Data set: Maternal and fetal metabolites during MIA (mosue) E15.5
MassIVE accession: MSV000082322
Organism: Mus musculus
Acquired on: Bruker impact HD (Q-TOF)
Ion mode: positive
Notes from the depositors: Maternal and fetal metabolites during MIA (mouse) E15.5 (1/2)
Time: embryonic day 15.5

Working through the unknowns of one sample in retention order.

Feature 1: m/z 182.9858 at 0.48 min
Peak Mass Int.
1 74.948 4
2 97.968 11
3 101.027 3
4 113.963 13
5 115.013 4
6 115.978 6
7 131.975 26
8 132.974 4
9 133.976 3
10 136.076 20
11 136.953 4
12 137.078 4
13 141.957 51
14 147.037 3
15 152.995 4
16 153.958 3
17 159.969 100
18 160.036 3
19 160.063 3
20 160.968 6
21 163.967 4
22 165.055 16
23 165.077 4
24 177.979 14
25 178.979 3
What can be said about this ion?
Reads as inorganic or metal-containing ion.

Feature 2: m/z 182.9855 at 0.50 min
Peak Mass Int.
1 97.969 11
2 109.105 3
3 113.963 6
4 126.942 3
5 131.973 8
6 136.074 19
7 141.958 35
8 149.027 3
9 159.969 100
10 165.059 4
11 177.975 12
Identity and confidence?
Reads as inorganic or metal-containing ion.

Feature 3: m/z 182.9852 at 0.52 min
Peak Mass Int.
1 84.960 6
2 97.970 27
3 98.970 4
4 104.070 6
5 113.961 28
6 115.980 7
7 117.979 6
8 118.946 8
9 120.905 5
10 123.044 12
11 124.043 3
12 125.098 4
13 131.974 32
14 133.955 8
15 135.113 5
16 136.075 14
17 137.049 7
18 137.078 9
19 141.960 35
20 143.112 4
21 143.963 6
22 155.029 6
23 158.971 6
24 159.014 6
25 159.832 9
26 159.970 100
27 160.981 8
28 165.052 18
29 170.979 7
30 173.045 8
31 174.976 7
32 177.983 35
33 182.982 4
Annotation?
Reads as inorganic or metal-containing ion.

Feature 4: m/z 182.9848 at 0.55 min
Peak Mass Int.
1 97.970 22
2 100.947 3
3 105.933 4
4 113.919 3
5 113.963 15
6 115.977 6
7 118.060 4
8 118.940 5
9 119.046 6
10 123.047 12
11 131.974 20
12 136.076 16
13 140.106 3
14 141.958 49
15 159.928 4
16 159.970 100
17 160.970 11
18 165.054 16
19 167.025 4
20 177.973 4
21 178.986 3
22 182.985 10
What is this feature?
Reads as inorganic or metal-containing ion.

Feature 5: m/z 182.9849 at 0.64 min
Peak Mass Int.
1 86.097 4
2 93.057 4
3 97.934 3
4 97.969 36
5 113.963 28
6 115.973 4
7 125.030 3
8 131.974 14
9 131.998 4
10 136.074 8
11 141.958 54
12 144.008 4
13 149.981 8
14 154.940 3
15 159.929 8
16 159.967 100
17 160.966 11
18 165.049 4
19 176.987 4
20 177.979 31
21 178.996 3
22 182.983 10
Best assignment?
Reads as inorganic or metal-containing ion.

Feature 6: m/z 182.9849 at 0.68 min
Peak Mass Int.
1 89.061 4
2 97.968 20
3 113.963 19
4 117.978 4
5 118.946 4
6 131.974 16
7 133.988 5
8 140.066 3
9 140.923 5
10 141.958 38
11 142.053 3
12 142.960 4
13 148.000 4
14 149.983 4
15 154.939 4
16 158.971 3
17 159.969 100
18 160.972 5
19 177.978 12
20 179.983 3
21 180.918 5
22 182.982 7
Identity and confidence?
Reads as inorganic or metal-containing ion.

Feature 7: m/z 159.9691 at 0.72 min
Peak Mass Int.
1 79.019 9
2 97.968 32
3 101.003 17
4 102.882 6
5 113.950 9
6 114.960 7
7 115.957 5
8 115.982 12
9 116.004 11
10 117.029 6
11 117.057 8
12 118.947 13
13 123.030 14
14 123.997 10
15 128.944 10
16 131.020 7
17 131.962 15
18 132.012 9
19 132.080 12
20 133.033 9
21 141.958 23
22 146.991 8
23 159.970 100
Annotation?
Reads as inorganic or metal-containing ion. A better scan would help confirm this.

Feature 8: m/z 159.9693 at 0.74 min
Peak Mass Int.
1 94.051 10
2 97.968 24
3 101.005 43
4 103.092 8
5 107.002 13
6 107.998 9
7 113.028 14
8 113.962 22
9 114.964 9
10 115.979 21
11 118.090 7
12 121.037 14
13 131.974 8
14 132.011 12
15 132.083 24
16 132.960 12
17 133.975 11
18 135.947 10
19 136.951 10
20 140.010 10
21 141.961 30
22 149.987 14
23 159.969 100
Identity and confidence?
Reads as inorganic or metal-containing ion. A better scan would help confirm this.
